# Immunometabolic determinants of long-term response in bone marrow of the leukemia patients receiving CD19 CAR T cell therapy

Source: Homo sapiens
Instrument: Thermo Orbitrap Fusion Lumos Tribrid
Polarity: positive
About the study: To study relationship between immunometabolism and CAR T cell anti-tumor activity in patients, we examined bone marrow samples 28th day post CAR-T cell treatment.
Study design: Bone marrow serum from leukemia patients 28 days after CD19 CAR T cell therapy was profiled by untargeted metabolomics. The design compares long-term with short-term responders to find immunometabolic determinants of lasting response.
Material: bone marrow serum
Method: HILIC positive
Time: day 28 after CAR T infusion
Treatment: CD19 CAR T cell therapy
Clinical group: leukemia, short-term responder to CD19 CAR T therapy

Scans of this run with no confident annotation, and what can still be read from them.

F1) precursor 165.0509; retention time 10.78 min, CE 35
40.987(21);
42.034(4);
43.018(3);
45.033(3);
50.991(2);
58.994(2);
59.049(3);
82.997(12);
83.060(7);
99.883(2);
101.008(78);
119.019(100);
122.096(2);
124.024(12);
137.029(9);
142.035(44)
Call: Likely magnesium adduct ion: MgC6H9N2O2+. (p = 0.65)

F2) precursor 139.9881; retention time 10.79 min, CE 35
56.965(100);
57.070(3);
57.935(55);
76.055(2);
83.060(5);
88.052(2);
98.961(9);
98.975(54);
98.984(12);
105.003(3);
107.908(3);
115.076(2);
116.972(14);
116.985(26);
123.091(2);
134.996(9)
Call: Reads as inorganic or metal-containing ion. (p = 0.80) The spectrum may be mixed.

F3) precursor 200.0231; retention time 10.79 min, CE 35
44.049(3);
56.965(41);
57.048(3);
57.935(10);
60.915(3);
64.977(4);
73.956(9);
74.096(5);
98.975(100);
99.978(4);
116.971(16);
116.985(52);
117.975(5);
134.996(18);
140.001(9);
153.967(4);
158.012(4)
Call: Reads as inorganic or metal-containing ion. (p = 0.80)

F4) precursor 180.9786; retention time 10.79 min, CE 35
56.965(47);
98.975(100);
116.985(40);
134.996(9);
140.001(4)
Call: Reads as inorganic or metal-containing ion. (p = 0.80) The spectrum may be mixed.

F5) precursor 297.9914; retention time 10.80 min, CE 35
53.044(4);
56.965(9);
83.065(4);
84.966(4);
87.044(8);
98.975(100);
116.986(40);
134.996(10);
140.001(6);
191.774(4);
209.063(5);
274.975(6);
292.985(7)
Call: Reads as inorganic or metal-containing ion. (p = 0.80)

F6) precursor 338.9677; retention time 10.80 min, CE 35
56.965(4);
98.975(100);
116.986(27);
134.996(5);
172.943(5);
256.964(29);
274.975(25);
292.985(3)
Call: Reads as inorganic or metal-containing ion. (p = 0.80)

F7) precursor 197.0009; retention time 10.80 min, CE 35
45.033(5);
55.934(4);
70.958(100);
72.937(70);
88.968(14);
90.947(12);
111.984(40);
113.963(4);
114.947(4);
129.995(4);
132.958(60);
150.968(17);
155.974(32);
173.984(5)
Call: Reads as inorganic or metal-containing ion. (p = 0.80)

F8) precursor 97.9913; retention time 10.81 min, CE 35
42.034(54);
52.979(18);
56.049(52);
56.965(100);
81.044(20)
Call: Unknown.

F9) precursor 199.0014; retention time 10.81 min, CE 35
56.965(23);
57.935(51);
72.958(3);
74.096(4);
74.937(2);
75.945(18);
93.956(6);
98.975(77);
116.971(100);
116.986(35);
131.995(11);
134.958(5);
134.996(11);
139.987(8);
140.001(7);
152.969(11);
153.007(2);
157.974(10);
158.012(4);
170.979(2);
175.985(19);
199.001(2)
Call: Reads as inorganic or metal-containing ion. (p = 0.80)

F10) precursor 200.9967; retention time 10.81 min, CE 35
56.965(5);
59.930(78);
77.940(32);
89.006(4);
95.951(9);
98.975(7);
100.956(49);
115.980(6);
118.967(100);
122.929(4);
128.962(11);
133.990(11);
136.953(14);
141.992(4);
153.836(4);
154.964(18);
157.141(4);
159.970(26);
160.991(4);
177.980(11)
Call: Reads as inorganic or metal-containing ion. (p = 0.80)

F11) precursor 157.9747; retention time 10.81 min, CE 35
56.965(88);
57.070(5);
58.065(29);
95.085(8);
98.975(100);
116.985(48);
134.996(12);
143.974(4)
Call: Reads as inorganic or metal-containing ion. (p = 0.80) The spectrum may be mixed.

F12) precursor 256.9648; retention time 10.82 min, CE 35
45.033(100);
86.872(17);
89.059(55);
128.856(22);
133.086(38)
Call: By mass alone: 45.033 C2H5O+.

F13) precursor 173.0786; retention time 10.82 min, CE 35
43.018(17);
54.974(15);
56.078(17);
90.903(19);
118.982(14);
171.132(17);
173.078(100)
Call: Best ion formula, uncertain: C6H14NaO4+. A better scan would help confirm this.

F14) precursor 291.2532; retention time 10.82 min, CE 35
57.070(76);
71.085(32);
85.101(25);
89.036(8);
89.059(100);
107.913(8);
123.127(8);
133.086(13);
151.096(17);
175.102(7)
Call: Main product ions: 85.101 C6H13+, 71.085 C5H11+, 57.070 C4H9+. [M+H]+ of C16H34O4; probably 2-[2-(2-decoxyethoxy)ethoxy]ethanol, CCCCCCCCCCOCCOCCOCCO or a near isomer. (p = 0.72).
Ranked candidates for C16H34O4 [M+H]+: 2-[2-(2-decoxyethoxy)ethoxy]ethanol, CCCCCCCCCCOCCOCCOCCO (0.72); not listed (0.28)

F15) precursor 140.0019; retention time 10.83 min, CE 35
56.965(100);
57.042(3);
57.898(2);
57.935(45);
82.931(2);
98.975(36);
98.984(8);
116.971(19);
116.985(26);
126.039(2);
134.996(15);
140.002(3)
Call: Reads as inorganic or metal-containing ion. (p = 0.80)

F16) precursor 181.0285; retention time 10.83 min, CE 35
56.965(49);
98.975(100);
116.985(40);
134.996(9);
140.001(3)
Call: Reads as inorganic or metal-containing ion. (p = 0.80)

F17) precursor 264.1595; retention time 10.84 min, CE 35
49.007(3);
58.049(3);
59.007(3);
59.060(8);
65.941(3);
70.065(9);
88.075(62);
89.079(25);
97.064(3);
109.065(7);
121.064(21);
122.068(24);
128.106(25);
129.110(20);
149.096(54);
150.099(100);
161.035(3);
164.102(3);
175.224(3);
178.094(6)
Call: Fragments: 149.096 C10H13O+, 128.106 C7H14NO+, 121.064 C8H9O+, 88.075 C4H10NO+. Ion C15H22NO3+, likely [M+H]+ of C15H21NO3; structure open. Much of the strong signal is not assigned to this ion.

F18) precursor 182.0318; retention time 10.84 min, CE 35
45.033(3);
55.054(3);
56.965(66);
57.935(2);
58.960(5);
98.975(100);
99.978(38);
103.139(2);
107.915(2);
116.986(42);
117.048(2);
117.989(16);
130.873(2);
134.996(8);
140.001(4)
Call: Reads as inorganic or metal-containing ion. (p = 0.80)

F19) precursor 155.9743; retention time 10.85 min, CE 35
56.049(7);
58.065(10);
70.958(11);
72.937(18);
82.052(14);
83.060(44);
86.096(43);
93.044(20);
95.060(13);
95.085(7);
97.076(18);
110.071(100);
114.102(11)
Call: Unassigned.

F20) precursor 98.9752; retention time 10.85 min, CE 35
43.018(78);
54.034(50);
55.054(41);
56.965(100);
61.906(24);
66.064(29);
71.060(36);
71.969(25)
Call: Losses from the precursor: C2H2O to 56.965.

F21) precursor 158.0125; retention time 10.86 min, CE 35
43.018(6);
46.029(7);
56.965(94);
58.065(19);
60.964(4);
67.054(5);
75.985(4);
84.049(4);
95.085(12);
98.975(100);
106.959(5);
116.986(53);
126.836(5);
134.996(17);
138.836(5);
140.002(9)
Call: Reads as inorganic or metal-containing ion. (p = 0.80)

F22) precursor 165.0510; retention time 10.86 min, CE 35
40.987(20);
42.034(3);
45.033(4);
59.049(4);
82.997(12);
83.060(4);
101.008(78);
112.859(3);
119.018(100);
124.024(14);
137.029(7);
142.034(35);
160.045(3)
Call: Likely magnesium adduct ion: MgC6H9N2O2+. (p = 0.65)
